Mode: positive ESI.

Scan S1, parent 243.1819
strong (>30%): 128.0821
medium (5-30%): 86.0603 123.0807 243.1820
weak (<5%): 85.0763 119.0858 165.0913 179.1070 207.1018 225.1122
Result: Tentative formulas, best first: C11H23N4O2+ (73% of fragment height). If right, neutral C11H22N4O2, [M+H]+. Under C11H23N4O2+: fragment formulas: 128.0821 C5H10N3O+, 123.0807 C8H11O+, 86.0603 C4H8NO+. RT 4.7 min.

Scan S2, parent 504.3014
strong (>30%): 89.0599 [C4H9O2+ from *CCOCCO] 117.0548 [C5H9O3+]
medium (5-30%): 87.0443 [C4H7O2+] 133.0861 [C6H13O3+ from *CCOCCOCCO] 161.0811 [C7H13O4+] 177.1124 [C8H17O4+ from *CCOCCOCCOCCO]
weak (<5%): 131.0704 487.2756
Result: Likely COC(=O)COCCOCCOCCOCCOCCOCCOCCOCCOCCO (C21H42O12, [M+NH4]+). (p = 0.79). RT 4.7 min.
Possible structures for C21H42O12 [M+NH4]+ (probability): COC(=O)COCCOCCOCCOCCOCCOCCOCCOCCOCCO (79%) | other (21%)

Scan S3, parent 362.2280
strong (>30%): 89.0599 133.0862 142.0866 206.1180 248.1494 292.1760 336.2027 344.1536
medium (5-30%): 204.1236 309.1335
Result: Small ions: 142.0866 C7H12NO2+, 133.0862 C6H13O3+, 89.0599 C4H9O2+. Commonly read as 133.0862 (polyethylene glycol unit), 89.0599 (polyethylene glycol unit), though other structures fit. RT 4.7 min.

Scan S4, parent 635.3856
strong (>30%): 89.0599 [C4H9O2+ from *CCOCCO] 133.0862 [C6H13O3+ from *CCOCCOCCO]
medium (5-30%): 87.0443 [C4H7O2+] 177.1125 [C8H17O4+ from *CCOCCOCCOCCO]
weak (<5%): 107.0705 131.0705 [C6H11O3+] 175.0966
Result: Likely HO-PEG14-OH, OCCOCCOCCOCCOCCOCCOCCOCCOCCOCCOCCOCCOCCOCCO (C28H58O15, [M+H]+). (p = 0.83). RT 4.7 min.
Possible structures for C28H58O15 [M+H]+ (probability): HO-PEG14-OH, OCCOCCOCCOCCOCCOCCOCCOCCOCCOCCOCCOCCOCCOCCO (83%) | other (17%)

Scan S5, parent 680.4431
strong (>30%): 89.0599 [C4H9O2+] 133.0862 [C6H13O3+]
medium (5-30%): 87.0443 [C4H7O2+] 177.1125 [C8H17O4+] 635.3852 [C28H59O15+ (C2H7N lost)] 680.4440 [C30H66NO15+ (precursor)]
weak (<5%): 107.0707 131.0705 [C6H11O3+] 175.0969 221.1388
Result: C30H66NO15+; most likely C30H62O15 as [M+NH4]+. No structure assigned. (p = 0.87). RT 4.7 min.
Possible structures for C30H62O15 [M+NH4]+ (probability): CCOCCOCCOCCOCCOCCOCCOCCOCCOCCOCCOCCOCCOCCOCCO (43%) | OCCOCCOCCOCCOCCOCCOCCCCOCCOCCOCCOCCOCCOCCOCCO (17%) | other (40%)

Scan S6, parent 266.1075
strong (>30%): 182.0499 [C6H8N5S+ from *Nc1nc(SC)nc2nc[nH]c12] 266.1075 [C11H16N5OS+ (precursor)]
medium (5-30%): 231.0698 [C11H11N4S+ (H2O + NH3 lost)] 248.0968 [C11H14N5S+ (H2O lost)]
weak (<5%): 111.0444 134.0463 194.0497 234.0768 234.1129 248.1296
Result: Likely CSc1nc(NCC=C(C)CO)c2[nH]cnc2n1 (C11H15N5OS, [M+H]+). Class: Imidazopyrimidines. (p = 0.79). RT 4.8 min.
Possible structures for C11H15N5OS [M+H]+ (probability): CSc1nc(NCC=C(C)CO)c2[nH]cnc2n1 (79%) | other (21%)

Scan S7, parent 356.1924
strong (>30%): 117.0548 [C5H9O3+] 356.1926 [C14H30NO9+ (precursor)]
medium (5-30%): 101.0599 [C5H9O2+] 161.0812 [C7H13O4+] 208.1197
weak (<5%): 89.0599 250.1306 321.1334 324.1698 339.1448
Result: [M+NH4]+ of C14H26O9; a weak lead is COC(=O)COCCOCCOCCOCCOCC(=O)OC or something close to it. A better scan would help confirm this. (p = 0.50). RT 4.8 min.
Possible structures for C14H26O9 [M+NH4]+ (probability): COC(=O)COCCOCCOCCOCCOCC(=O)OC (7%) | O=C(O)CCOCCOCCOCCOCCOCCC(=O)O (4%) | other (89%)

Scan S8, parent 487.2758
strong (>30%): 89.0599 [C4H9O2+] 117.0549 [C5H9O3+]
medium (5-30%): 87.0444 [C4H7O2+] 133.0862 [C6H13O3+] 161.0816 [C7H13O4+]
weak (<5%): 86.0967 95.0495 109.0651 177.1121 [C8H17O4+] 469.1318
Result: [M+H]+ of C21H42O12; best candidate, uncertain: COC(=O)COCCOCCOCCOCCOCCOCCOCCOCCOCCO. (p = 0.61). RT 4.8 min.
Possible structures for C21H42O12 [M+H]+ (probability): COC(=O)COCCOCCOCCOCCOCCOCCOCCOCCOCCO (61%) | O=C(O)CCOCCOCCOCCOCCOCCOCCOCCOCCOCCO (7%) | other (32%)

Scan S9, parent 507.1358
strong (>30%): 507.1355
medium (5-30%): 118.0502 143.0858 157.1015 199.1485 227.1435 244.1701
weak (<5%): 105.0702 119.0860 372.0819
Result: Small ions: 157.1015 C12H13+, 143.0858 C11H11+, 119.0860 C9H11+, 118.0502 C4H8NO3+, 105.0702 C8H9+. RT 4.8 min.

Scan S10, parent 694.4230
strong (>30%): 87.0443 [C4H7O2+] 89.0600 [C4H9O2+] 103.0392 [C4H7O3+] 133.0862 [C6H13O3+]
medium (5-30%): 131.0707 [C6H11O3+] 147.0656 [C6H11O4+] 175.0971 [C8H15O4+] 177.1132 [C8H17O4+] 591.3615 [C26H55O14+] 694.4185 [C30H64NO16+ (precursor)]
Result: C30H64NO16+; most likely C30H60O16 as [M+NH4]+. No structure assigned. (p = 0.77). RT 4.8 min.

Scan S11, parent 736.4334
strong (>30%): 87.0443 [C4H7O2+] 89.0599 [C4H9O2+] 133.0862 [C6H13O3+]
medium (5-30%): 99.0442 [C5H7O2+] 111.0443 [C6H7O2+] 131.0705 [C6H11O3+] 155.0706 [C8H11O3+] 173.0812 [C8H13O4+] 177.1124 [C8H17O4+] 719.4081 [C32H63O17+ (NH3 lost)]
Result: C32H66NO17+; most likely C32H62O17 as [M+NH4]+. No structure assigned. (p = 0.87). RT 4.8 min.
Possible structures for C32H62O17 [M+NH4]+ (probability): OCCOCCOCCOCCOCCOCCOCCOC1COC2C(OCCOCCOCCOCCOCCOCCO)COC12 (in silico) (12%) | other (88%)

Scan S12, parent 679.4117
strong (>30%): 89.0599 [C4H9O2+ from *CCOCCO] 133.0862 [C6H13O3+ from *CCOCCOCCO]
medium (5-30%): 87.0443 [C4H7O2+] 177.1125 [C8H17O4+ from *CCOCCOCCOCCO]
weak (<5%): 107.0704 131.0705 [C6H11O3+] 175.0969
Result: Likely HO-PEG15-OH, OCCOCCOCCOCCOCCOCCOCCOCCOCCOCCOCCOCCOCCOCCOCCO (C30H62O16, [M+H]+). (p = 0.86). RT 4.9 min.
Possible structures for C30H62O16 [M+H]+ (probability): HO-PEG15-OH, OCCOCCOCCOCCOCCOCCOCCOCCOCCOCCOCCOCCOCCOCCOCCO (86%) | other (14%)

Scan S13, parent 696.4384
strong (>30%): 89.0599 [C4H9O2+ from *CCOCCO] 133.0861 [C6H13O3+ from *CCOCCOCCO]
medium (5-30%): 87.0443 [C4H7O2+] 131.0705 [C6H11O3+] 177.1124 [C8H17O4+ from *CCOCCOCCOCCO]
weak (<5%): 175.0968 221.1388 679.4127
Result: Likely HO-PEG15-OH, OCCOCCOCCOCCOCCOCCOCCOCCOCCOCCOCCOCCOCCOCCOCCO (C30H62O16, [M+NH4]+). (p = 0.89). RT 4.9 min.
Possible structures for C30H62O16 [M+NH4]+ (probability): HO-PEG15-OH, OCCOCCOCCOCCOCCOCCOCCOCCOCCOCCOCCOCCOCCOCCOCCO (89%) | other (11%)

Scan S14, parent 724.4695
strong (>30%): 89.0599 [C4H9O2+] 133.0861 [C6H13O3+]
medium (5-30%): 87.0443 [C4H7O2+] 131.0704 [C6H11O3+] 177.1125 [C8H17O4+] 679.4130 [C30H63O16+ (C2H7N lost)] 724.4697 [C32H70NO16+ (precursor)]
weak (<5%): 107.0706 175.0967 221.1391
Result: Ion formula probably C32H70NO16+. (p = 0.59). RT 4.9 min.
Possible structures for C32H66O16 [M+NH4]+ (probability): OCCOCCOCCOCCOCCOCCOCCOCCCCOCCOCCOCCOCCOCCOCCOCCO (in silico) (11%) | CCOCCOCCOCCOCCOCCOCCOCCOCCOCCOCCOCCOCCOCCOCCOCCO (4%) | other (85%)

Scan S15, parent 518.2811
strong (>30%): 103.0391 [C4H7O3+] 117.0548 [C5H9O3+]
medium (5-30%): 87.0443 [C4H7O2+] 89.0599 [C4H9O2+] 103.0755 [C5H11O2+] 131.0706 [C6H11O3+] 133.0861 [C6H13O3+] 147.0656 [C6H11O4+] 161.0812 [C7H13O4+]
weak (<5%): 177.1125
Result: [M+NH4]+ of C21H40O13; best candidate, uncertain: COC(=O)COCCOCCOCCOCCOCCOCCOCCOCCOCC(=O)O. Class: Carboxylic acids and derivatives. (p = 0.67). RT 4.9 min.
Possible structures for C21H40O13 [M+NH4]+ (probability): COC(=O)COCCOCCOCCOCCOCCOCCOCCOCCOCC(=O)O (67%) | other (33%)

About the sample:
Source given for the study: environmental samples
Acquired on: Q Exactive
Preparation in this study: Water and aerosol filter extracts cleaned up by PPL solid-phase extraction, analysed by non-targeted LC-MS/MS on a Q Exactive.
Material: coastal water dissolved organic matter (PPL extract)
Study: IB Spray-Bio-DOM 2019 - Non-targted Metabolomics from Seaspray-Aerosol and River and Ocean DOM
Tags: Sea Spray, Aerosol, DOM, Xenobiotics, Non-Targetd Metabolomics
